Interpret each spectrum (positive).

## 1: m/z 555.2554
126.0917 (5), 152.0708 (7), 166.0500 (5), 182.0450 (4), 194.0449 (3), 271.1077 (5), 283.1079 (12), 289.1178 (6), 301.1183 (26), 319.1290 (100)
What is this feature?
C26H39N2O11+; most likely C26H38N2O11 as [M+H]+. No structure assigned. Observed at 5.4 min.
Assigned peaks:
126.0917 = C7H12NO+
152.0708 = C8H10NO2+
166.0500 = C8H8NO3+
271.1077 = C15H15N2O3+
283.1079 = C16H15N2O3+
289.1178 = C15H17N2O4+
301.1183 = C16H17N2O4+
319.1290 = C16H19N2O5+

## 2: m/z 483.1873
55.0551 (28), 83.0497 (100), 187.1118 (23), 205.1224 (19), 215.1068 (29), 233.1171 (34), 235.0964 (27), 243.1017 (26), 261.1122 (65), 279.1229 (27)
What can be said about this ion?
C23H31O11+; most likely C23H30O11 as [M+H]+. No structure assigned. Observed at 5.5 min.
Assigned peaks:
55.0551 = C4H7+
83.0497 = C5H7O+
187.1118 = C13H15O+
205.1224 = C13H17O2+
215.1068 = C14H15O2+
233.1171 = C14H17O3+
235.0964 = C13H15O4+
243.1017 = C15H15O3+
261.1122 = C15H17O4+
279.1229 = C15H19O5+

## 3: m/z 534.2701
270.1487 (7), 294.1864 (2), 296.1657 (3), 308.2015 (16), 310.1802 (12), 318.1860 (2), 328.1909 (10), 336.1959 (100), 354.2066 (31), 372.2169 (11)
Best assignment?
C28H40NO9+; most likely C28H39NO9 as [M+H]+. No structure assigned. Observed at 5.4 min.
Assigned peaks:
270.1487 = C17H20NO2+
308.2015 = C21H26NO+
310.1802 = C20H24NO2+
328.1909 = C20H26NO3+
336.1959 = C22H26NO2+ (loss of C6H14O7)
354.2066 = C22H28NO3+ (loss of C6H12O6)
372.2169 = C22H30NO4+ (loss of C6H10O5)

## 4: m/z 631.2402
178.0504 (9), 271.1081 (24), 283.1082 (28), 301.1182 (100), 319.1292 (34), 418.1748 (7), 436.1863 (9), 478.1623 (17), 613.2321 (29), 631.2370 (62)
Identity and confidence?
C33H35N4O9+; most likely C33H34N4O9 as [M+H]+. No structure assigned. Observed at 5.7 min.
Assigned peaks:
178.0504 = C9H8NO3+
271.1081 = C15H15N2O3+
283.1082 = C16H15N2O3+
301.1182 = C16H17N2O4+
319.1292 = C16H19N2O5+
418.1748 = C24H24N3O4+
436.1863 = C24H26N3O5+ (loss of C9H9NO4)
478.1623 = C25H24N3O7+ (loss of C8H11NO2)
613.2321 = C33H33N4O8+ (loss of H2O)
631.2370 = C33H35N4O9+ precursor

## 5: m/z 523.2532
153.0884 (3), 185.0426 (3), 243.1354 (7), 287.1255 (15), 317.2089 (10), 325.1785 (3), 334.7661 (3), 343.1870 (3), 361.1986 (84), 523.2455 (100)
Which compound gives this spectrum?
Tentative formulas, best first: C25H40NaO10+ (74% of fragment height). Observed at 5.7 min.

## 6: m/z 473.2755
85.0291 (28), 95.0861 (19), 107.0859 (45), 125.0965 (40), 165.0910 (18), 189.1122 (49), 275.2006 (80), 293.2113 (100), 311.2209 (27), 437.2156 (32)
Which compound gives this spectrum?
Mass differences fit C6H12O6 to 293.2113. Tentative formulas, best first: C24H41O9+ (91% of fragment height). Assuming C24H41O9+: fragments: 311.2209 C18H31O4+, 293.2113 C18H29O3+, 275.2006 C18H27O2+, 189.1122 C9H17O4+, 165.0910 C10H13O2+, 125.0965 C8H13O+, 107.0859 C8H11+, 95.0861 C7H11+, 85.0291 C4H5O2+. Observed at 5.6 min.

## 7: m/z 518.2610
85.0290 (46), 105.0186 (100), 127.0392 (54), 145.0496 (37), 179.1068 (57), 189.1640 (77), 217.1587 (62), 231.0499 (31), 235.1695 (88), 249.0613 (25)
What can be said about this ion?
Best ion formula, uncertain: C24H40NO11+. Observed at 5.6 min.
Assigned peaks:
85.0290 = C4H5O2+
105.0186 = C3H5O4+
127.0392 = C6H7O3+
145.0496 = C6H9O4+
179.1068 = C11H15O2+
189.1640 = C14H21+
217.1587 = C15H21O+
231.0499 = C9H11O7+
235.1695 = C15H23O2+
249.0613 = C9H13O8+

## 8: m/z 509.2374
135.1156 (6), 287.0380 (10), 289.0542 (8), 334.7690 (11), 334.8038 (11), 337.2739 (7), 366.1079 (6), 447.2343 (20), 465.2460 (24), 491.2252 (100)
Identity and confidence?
Tentative formulas, best first: C25H34N4NaO6+ (54% of fragment height). Observed at 5.7 min.

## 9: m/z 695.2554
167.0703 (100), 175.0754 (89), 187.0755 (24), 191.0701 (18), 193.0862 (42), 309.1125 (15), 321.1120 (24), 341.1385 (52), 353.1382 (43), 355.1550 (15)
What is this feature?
Best ion formula, uncertain: C33H43O16+. Class: 2-arylbenzofuran flavonoids. Observed at 5.8 min.
Assigned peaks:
167.0703 = C9H11O3+
175.0754 = C11H11O2+
187.0755 = C12H11O2+
191.0701 = C11H11O3+
193.0862 = C11H13O3+
309.1125 = C19H17O4+
321.1120 = C20H17O4+
341.1385 = C20H21O5+
353.1382 = C21H21O5+
355.1550 = C21H23O5+

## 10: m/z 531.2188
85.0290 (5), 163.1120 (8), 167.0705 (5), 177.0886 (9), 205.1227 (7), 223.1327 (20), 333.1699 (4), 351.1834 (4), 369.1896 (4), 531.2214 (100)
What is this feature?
Low-mass fragments fit 163.1120 C11H15O+, 85.0290 C4H5O2+. Observed at 5.6 min.

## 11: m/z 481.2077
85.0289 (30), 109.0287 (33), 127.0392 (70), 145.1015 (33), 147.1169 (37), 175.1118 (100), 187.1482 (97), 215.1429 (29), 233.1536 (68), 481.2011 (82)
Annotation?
Tentative formulas, best first: C24H33O10+ (97% of fragment height); C25H29N4O6+ (97% of fragment height). Top candidate: [M+H]+ of C24H32O10. Assuming C24H33O10+: assigned ions: 233.1536 C15H21O2+, 215.1429 C15H19O+, 187.1482 C14H19+, 175.1118 C12H15O+, 147.1169 C11H15+, 145.1015 C11H13+, 127.0392 C6H7O3+, 109.0287 C6H5O2+, 85.0289 C4H5O2+. Observed at 5.5 min.

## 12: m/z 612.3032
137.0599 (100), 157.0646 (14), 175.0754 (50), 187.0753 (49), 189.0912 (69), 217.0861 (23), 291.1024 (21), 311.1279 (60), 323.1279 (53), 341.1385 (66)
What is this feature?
C30H46NO12+; most likely C30H42O12 as [M+NH4]+. No structure assigned. Observed at 5.6 min.
Chance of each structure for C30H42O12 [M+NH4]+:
CCCCOC(c1ccc(O)c(OC)c1)C1COC(c2ccc(O)c(OC)c2)C1COC1OC(CO)C(O)C(O)C1O 34%
CCCCOC(c1ccc(O)c(OC)c1)C1COC(c2ccc(OC3OC(CO)C(O)C(O)C3O)c(OC)c2)C1CO (in silico) 5%
not listed 61%
Assigned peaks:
137.0599 = C8H9O2+
157.0646 = C11H9O+
175.0754 = C11H11O2+
187.0753 = C12H11O2+
189.0912 = C12H13O2+
217.0861 = C13H13O3+
291.1024 = C19H15O3+
311.1279 = C19H19O4+
323.1279 = C20H19O4+

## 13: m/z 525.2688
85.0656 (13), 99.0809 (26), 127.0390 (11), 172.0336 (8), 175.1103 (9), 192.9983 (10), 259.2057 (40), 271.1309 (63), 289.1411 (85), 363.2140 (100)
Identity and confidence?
Best ion formula, uncertain: C27H41O10+. This scan alone may not settle the call. Observed at 5.6 min.

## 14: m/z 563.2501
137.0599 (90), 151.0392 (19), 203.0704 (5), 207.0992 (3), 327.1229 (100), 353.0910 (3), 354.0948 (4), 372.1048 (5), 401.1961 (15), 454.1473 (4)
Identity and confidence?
Best ion formula, uncertain: C29H39O11+. This scan alone may not settle the call. Observed at 5.5 min.
Assigned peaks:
137.0599 = C8H9O2+
151.0392 = C8H7O3+
203.0704 = C12H11O3+
327.1229 = C19H19O5+
401.1961 = C23H29O6+ (loss of C6H10O5)

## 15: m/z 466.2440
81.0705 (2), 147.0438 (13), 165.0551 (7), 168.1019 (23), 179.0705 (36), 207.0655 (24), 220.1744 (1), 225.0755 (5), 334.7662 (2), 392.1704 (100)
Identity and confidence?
Best ion formula, uncertain: C24H36NO8+. This scan alone may not settle the call. Observed at 5.4 min.
Assigned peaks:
147.0438 = C9H7O2+
165.0551 = C9H9O3+
168.1019 = C9H14NO2+
179.0705 = C10H11O3+
207.0655 = C11H11O4+
225.0755 = C11H13O5+
392.1704 = C20H26NO7+ (loss of C4H10O)

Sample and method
Species: Arnoglossum plantagineum
Instrument: Orbitrap Fusion
Material: leaf
Setting: botanical garden, adult live plants
Data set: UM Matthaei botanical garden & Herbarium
